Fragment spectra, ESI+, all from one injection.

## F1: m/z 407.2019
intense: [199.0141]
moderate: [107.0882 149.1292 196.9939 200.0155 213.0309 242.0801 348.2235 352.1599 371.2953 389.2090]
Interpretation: Assigned ions: 213.0309 C10H10ClO3+, 199.0141 C9H8ClO3+. Tentative composition C23H32ClO4+. RT 232 s.
Structure candidates for C23H31ClO4 [M+H]+, most likely first: C=C1CCC(O)C(C)(C)C1CCC(C)=CCc1c(O)c(Cl)c(C)c(C=O)c1O 0.11; Ilicicolin C, CC(=CCc1c(O)c(Cl)c(C)c(C=O)c1O)CCC1(C)C(C)CCC(=O)C1C 0.05; C=C(C)C(O)CCC(C)=CCCC(C)=CCc1c(O)c(Cl)c(C)c(C=O)c1O 0.04; LL-Z1272alpha epoxide, CC(=CCc1c(O)c(Cl)c(C)c(C=O)c1O)CCC=C(C)CCC1OC1(C)C 0.03; other 0.77

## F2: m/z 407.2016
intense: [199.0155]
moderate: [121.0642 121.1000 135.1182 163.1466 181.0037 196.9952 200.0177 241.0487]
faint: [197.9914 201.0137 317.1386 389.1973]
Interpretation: Peaks explained: 199.0155 C9H8ClO3+, 181.0037 C9H6ClO2+, 121.1000 C9H13+. Ion C23H32ClO4+, likely [M+H]+ of C23H31ClO4; structure open. RT 209 s.
Structure candidates for C23H31ClO4 [M+H]+, most likely first: CC(C=CC1(C)C(C)CCC(O)C1C)=CCc1c(O)c(Cl)c(C)c(C=O)c1O 0.07; LL-Z1272alpha epoxide, CC(=CCc1c(O)c(Cl)c(C)c(C=O)c1O)CCC=C(C)CCC1OC1(C)C 0.05; Ilicicolinal E, CC(C)=CCC=C(C)C1CCC(C)(O)C1Cc1c(O)c(Cl)c(C)c(C=O)c1O 0.05; C=C1CCC(O)C(C)(C)C1CCC(C)=CCc1c(O)c(Cl)c(C)c(C=O)c1O 0.05; CC(=CCc1c(O)c(Cl)c(C)c(C=O)c1O)CCC1(C)CCC(C)C(=O)C1C 0.04; other 0.74

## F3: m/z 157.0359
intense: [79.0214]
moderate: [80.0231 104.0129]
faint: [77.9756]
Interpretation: Tentative composition C4H13O2S2+. This scan alone may not settle the call. RT 490 s.

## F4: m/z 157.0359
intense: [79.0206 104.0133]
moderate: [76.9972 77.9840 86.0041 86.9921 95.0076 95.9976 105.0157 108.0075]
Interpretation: Tentative composition C4H13O2S2+. This scan alone may not settle the call. RT 480 s.

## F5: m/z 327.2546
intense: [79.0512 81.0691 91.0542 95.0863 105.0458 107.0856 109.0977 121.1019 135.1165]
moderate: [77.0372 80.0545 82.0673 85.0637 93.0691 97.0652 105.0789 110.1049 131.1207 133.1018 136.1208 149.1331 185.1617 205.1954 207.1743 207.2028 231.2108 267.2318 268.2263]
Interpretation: Ion C19H35O4+, likely [M+H]+ of C19H34O4; structure open. Class: Fatty Acyls. RT 226 s.
Structure candidates for C19H34O4 [M+H]+, most likely first: Avocadyne Acetate, C#CCCCCCCCCCCCC(O)CC(O)COC(C)=O 0.30; 1,2-dihydroxyheptadec-16-yn-4-yl acetate, C#CCCCCCCCCCCCC(CC(O)CO)OC(C)=O 0.05; other 0.65

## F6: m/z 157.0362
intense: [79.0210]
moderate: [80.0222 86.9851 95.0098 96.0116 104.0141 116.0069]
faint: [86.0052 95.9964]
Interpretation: Tentative composition C4H13O2S2+. This scan alone may not settle the call. RT 484 s.

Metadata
Mass spectrometer: Maxis II HD Bruker q-TOF
Run type: standard
Dataset: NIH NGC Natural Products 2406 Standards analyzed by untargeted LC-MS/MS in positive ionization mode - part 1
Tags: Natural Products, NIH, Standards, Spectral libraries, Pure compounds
